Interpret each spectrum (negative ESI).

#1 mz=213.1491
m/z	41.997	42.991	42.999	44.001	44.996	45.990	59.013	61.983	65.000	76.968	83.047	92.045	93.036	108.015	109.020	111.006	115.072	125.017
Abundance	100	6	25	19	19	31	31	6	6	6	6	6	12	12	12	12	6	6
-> Tentative composition C12H21O3-. Much of the strong signal is not assigned to this ion.

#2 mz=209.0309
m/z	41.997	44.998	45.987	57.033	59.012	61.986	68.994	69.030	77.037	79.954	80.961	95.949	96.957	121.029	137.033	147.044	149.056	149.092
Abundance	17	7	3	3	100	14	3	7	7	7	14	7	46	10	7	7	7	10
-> Tentative composition C6H9O8-. Much of the strong signal is not assigned to this ion.

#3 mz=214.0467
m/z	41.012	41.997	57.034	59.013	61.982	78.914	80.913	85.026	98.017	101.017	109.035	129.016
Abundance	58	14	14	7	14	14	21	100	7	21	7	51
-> Fragments with one fitting formula: 59.013 C2H3O2-, 57.034 C3H5O-. No formula scored well. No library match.

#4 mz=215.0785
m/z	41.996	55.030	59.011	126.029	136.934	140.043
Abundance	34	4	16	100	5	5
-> Tentative composition C7H11N4O4-. Estimated probability 0.55.
Annotated peaks: 55.030 C2H3N2-; 126.029 C4H4N3O2- (C3H7NO2 lost)

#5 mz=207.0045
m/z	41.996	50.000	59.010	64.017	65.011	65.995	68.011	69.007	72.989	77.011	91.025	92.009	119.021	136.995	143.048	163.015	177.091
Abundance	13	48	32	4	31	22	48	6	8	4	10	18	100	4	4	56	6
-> Tentative composition C8H3N2O5-. Much of the strong signal is not assigned to this ion.

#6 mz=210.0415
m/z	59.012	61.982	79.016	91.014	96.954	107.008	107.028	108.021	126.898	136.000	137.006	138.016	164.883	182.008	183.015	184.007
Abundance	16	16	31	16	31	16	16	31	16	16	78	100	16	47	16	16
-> Likely formula C9H9NO5 ([M-H]-, ion C9H8NO5-). Much of the strong signal is not assigned to this ion.

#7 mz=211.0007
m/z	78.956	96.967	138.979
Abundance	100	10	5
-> Tentative composition C5H8O7P-. The call may need more than this one scan. Much of the strong signal is not assigned to this ion.

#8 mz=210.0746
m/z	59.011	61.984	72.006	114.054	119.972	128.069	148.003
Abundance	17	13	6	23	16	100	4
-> Ranked ion formulas (unconfirmed): C8H11F3NO2- (51% of fragment height). The first would be C8H12F3NO2 as [M-H]-. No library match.

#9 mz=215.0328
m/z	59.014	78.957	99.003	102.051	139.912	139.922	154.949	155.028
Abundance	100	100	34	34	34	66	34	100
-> Likely formula C5H13O7P ([M-H]-, ion C5H12O7P-). Much of the strong signal is not assigned to this ion.

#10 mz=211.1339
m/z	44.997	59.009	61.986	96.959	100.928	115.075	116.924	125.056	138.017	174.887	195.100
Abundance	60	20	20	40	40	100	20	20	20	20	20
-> Tentative composition C12H19O3-.

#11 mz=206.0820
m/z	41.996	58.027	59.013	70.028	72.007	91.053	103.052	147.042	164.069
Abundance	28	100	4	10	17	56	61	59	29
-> [M-H]- of C11H13NO3, probably N-acetylphenylalanine, CC(=O)NC(Cc1ccccc1)C(=O)O. Much of the strong signal is not assigned to this ion.

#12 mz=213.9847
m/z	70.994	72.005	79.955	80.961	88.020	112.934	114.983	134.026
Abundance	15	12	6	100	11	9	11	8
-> Tentative composition C4H8NO5S2-. Much of the strong signal is not assigned to this ion.

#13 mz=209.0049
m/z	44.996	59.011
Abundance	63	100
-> Likely salt cluster ion: C5H7O6Na2-. Estimated probability 0.97.

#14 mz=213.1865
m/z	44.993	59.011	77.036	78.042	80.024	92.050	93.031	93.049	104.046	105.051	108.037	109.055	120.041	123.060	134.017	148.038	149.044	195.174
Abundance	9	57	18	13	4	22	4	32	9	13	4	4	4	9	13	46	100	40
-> Likely formula C13H26O2 ([M-H]-, ion C13H25O2-).

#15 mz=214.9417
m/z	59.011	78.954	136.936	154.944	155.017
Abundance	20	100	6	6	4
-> Likely inorganic or metal-containing ion. Estimated probability 0.80.

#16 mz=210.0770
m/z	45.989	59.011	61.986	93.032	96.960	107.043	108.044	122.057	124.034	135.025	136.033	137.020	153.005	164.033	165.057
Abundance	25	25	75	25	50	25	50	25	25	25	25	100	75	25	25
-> Tentative composition C10H12NO4-. Much of the strong signal is not assigned to this ion.

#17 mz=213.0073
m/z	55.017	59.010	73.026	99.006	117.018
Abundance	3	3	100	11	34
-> Ranked ion formulas (unconfirmed): C6H5N4O3S- (83% of fragment height). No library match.

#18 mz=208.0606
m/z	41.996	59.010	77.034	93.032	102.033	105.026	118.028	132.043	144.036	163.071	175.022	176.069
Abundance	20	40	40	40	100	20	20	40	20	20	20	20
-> Tentative composition C10H10NO4-. Much of the strong signal is not assigned to this ion.

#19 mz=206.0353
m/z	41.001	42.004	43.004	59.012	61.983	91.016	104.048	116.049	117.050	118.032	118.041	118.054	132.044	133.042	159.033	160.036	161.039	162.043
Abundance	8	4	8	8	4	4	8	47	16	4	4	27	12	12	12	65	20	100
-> Losses from the precursor: CO2 to 162.043. Fragments with one fitting formula: 116.049 C8H6N-. No formula scored well. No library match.

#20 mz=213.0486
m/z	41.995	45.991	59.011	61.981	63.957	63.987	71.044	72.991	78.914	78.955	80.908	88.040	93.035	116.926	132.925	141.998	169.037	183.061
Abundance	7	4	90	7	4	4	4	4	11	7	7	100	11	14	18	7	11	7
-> Fragments with one fitting formula: 88.040 C3H6NO2-. No formula scored well. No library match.

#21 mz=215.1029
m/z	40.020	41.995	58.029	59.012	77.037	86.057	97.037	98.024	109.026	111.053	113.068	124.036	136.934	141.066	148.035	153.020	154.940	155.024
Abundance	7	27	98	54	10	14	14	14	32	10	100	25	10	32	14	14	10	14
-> Tentative composition C9H15N2O4-.

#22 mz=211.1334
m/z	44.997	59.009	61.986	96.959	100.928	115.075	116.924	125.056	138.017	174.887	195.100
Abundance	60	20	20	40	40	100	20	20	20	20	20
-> Tentative composition C12H19O3-.

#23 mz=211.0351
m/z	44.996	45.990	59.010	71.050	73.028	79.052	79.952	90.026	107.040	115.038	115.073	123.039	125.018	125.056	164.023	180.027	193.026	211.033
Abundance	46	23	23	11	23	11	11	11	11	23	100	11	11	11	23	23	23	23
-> Fragments with one fitting formula: 115.038 C5H7O3-, 73.028 C3H5O2-. No formula scored well. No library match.

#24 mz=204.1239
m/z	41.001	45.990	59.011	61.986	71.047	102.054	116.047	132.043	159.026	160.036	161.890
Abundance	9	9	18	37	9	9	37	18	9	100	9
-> Fragments with one fitting formula: 102.054 C4H8NO2-, 41.001 C2HO-. No formula scored well. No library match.

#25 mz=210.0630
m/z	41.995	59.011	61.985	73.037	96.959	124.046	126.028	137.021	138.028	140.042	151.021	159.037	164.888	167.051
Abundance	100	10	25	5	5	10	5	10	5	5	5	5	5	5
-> Tentative composition C7H8N5O3-. Much of the strong signal is not assigned to this ion.
